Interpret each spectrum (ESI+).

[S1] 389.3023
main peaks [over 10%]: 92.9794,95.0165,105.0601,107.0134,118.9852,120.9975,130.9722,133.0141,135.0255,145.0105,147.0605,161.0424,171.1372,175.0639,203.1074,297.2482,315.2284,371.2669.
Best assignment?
Composition C25H41O3+; not identified further. A better scan would help confirm this. Some main peaks are unassigned, so the spectrum may be mixed. Retention time: 65.1 min.

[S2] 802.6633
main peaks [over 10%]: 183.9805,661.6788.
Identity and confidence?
Best ion formula, uncertain: C46H93NO7P+. This ion alone may not settle the call. Retention time: 65.2 min.

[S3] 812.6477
main peaks [over 10%]: 339.3109,474.3957,794.7074. other peaks [up to 10%]: 390.2980 [C24H40NO3+],392.3229,446.3747 [C25H53NO3P+].
What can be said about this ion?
C47H91NO7P+; most likely C47H90NO7P as [M+H]+. No structure assigned. A better scan would help confirm this. Retention time: 65.2 min.

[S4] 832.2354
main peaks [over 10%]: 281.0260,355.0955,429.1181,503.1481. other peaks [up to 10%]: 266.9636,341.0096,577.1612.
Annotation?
Likely siloxane background ion. A better scan would help confirm this. Retention time: 65.2 min.

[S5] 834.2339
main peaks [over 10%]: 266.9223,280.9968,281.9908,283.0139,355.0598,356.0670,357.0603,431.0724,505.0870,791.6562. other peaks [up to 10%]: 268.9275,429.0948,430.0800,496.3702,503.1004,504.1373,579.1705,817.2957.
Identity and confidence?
Likely siloxane background ion. A better scan would help confirm this. Retention time: 65.2 min.

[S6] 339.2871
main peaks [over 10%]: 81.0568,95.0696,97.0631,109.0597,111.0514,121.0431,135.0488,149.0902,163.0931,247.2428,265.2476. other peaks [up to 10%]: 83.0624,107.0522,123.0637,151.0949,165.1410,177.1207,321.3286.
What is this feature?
Composition C21H39O3+; not identified further. A better scan would help confirm this. Some main peaks are unassigned, so the spectrum may be mixed. Retention time: 65.3 min.

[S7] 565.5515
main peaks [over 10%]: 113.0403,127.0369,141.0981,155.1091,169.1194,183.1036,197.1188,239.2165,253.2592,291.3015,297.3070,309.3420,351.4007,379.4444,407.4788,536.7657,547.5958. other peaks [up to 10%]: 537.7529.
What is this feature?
Best ion formula, uncertain: C37H73O3+. This ion alone may not settle the call. Some main peaks are unassigned, so the spectrum may be mixed. Retention time: 65.3 min.

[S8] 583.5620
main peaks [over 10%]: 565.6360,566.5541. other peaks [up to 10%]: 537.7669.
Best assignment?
Best ion formula, uncertain: C37H75O4+. A better scan would help confirm this. Retention time: 65.3 min.

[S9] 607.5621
main peaks [over 10%]: 95.0850 [C7H11+],97.1006 [C7H13+],109.1008 [C8H13+],111.1164 [C8H15+],123.1164 [C9H15+],137.1322 [C10H17+],607.5626 [precursor]. other peaks [up to 10%]: 96.0883,110.1040,151.1478 [C11H19+],267.2677 [C18H35O+].
Annotation?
Composition C39H75O4+; not identified further. Retention time: 65.4 min.

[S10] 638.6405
main peaks [over 10%]: 266.2837 [C18H36N+],284.2942 [C18H38NO+],354.3722 [C23H48NO+],620.6321 [C41H82NO2+]. other peaks [up to 10%]: 268.2994 [C18H38N+],302.3048 [C18H40NO2+],602.6221 [C41H80NO+],621.6356.
Which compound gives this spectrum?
Likely the lipid Cer 41:0;O2 (C41H83NO3, [M+H]+). Retention time: 65.4 min.

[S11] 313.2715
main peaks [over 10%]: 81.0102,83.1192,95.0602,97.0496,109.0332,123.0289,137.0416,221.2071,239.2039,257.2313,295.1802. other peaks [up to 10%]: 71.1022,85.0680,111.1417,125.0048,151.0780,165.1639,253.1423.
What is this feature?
Best ion formula, uncertain: C19H37O3+. A better scan would help confirm this. Some main peaks are unassigned, so the spectrum may be mixed. Retention time: 65.4 min.

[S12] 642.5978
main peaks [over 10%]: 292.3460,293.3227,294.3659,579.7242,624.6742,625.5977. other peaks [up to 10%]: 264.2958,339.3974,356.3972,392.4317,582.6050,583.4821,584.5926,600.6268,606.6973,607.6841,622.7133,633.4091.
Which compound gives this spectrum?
Best ion formula, uncertain: C39H80NO5+. Retention time: 65.4 min.

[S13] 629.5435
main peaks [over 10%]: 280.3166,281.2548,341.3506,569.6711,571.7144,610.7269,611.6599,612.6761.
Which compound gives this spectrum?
Likely inorganic or metal-containing ion. Retention time: 65.5 min.

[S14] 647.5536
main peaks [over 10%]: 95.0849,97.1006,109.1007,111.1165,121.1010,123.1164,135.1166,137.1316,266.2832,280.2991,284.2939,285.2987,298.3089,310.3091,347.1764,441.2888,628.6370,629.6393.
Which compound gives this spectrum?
C39H76NaO5+; most likely C39H76O5 as [M+Na]+. No structure assigned. Retention time: 65.5 min.

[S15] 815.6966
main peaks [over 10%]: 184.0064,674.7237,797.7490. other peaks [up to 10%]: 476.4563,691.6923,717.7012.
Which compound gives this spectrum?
Best ion formula, uncertain: C47H96N2O6P+. A better scan would help confirm this. Retention time: 65.5 min.

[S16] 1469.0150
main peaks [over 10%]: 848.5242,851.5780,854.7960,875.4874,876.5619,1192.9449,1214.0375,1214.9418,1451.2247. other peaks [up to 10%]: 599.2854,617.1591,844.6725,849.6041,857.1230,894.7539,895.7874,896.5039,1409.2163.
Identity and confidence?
Best ion formula, uncertain: C81H148NO17P2+. A better scan would help confirm this. Retention time: 65.6 min.

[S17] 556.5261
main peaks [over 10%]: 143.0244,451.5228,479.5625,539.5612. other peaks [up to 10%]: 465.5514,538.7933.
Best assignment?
Best ion formula, uncertain: C34H70NO4+. A better scan would help confirm this. Some main peaks are unassigned, so the spectrum may be mixed. Retention time: 65.6 min.

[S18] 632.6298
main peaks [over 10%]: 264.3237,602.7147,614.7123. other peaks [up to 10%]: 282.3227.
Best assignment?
Composition C42H82NO2+; not identified further. A better scan would help confirm this. Some main peaks are unassigned, so the spectrum may be mixed. Retention time: 65.6 min.

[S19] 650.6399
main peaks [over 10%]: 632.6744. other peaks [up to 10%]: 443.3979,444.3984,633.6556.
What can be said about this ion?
Composition C42H84NO3+; not identified further. A better scan would help confirm this. Retention time: 65.6 min.

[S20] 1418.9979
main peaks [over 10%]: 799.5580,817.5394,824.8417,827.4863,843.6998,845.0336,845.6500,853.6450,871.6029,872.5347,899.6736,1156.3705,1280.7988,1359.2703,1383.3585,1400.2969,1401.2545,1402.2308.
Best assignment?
Best ion formula, uncertain: C77H146NO17P2+. Some main peaks are unassigned, so the spectrum may be mixed. Retention time: 65.7 min.

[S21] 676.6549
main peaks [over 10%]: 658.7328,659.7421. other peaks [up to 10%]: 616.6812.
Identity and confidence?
Composition C44H86NO3+; not identified further. A better scan would help confirm this. Retention time: 65.7 min.

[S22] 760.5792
main peaks [over 10%]: 184.0278 [C8H9O3P+•]. other peaks [up to 10%]: 392.3335,448.4231,524.6842,619.7797,742.7669.
Best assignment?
Best ion formula, uncertain: C42H83NO8P+. A better scan would help confirm this. Retention time: 65.7 min.

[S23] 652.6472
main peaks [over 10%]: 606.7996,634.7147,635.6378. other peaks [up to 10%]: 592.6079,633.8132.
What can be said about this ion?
Likely inorganic or metal-containing ion. Retention time: 65.8 min.

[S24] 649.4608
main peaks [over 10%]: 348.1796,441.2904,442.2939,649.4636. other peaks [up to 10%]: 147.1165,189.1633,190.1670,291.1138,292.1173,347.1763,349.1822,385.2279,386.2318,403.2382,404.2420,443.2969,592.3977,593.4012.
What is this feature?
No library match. Formula: undetermined. Precursor loses C4H8 to 593.4012. By mass alone: 147.1165 C11H15+. Retention time: 65.8 min.

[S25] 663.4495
main peaks [over 10%]: 439.2021 [C26H32O4P+],495.2643 [C30H40O4P+],551.3264 [C34H48O4P+],607.3889 [C38H56O4P+].
What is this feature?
[M+H]+ of C42H63O4P; probably Tris(2,4-di-tert-butylphenyl)phosphate, CC(C)(C)c1ccc(OP(=O)(Oc2ccc(C(C)(C)C)cc2C(C)(C)C)Oc2ccc(C(C)(C)C)cc2C(C)(C)C)c(C(C)(C)C)c1 or a near isomer. Retention time: 65.8 min.
Candidates for C42H63O4P [M+H]+, with the chance of each: Tris(2,4-di-tert-butylphenyl)phosphate, CC(C)(C)c1ccc(OP(=O)(Oc2ccc(C(C)(C)C)cc2C(C)(C)C)Oc2ccc(C(C)(C)C)cc2C(C)(C)C)c(C(C)(C)C)c1 40%; tris(3,5-ditert-butylphenyl) phosphate, CC(C)(C)c1cc(OP(=O)(Oc2cc(C(C)(C)C)cc(C(C)(C)C)c2)Oc2cc(C(C)(C)C)cc(C(C)(C)C)c2)cc(C(C)(C)C)c1 4%; something else 56%

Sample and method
Organism: Homo sapiens
Instrument: LTQ Orbitrap Velos
Sample metadata: material: Calu-3 2B4 cells; treatment: MERS-CoV delta16 mutant infection; time: 24 hours; method: lipidomics, positive mode
Project: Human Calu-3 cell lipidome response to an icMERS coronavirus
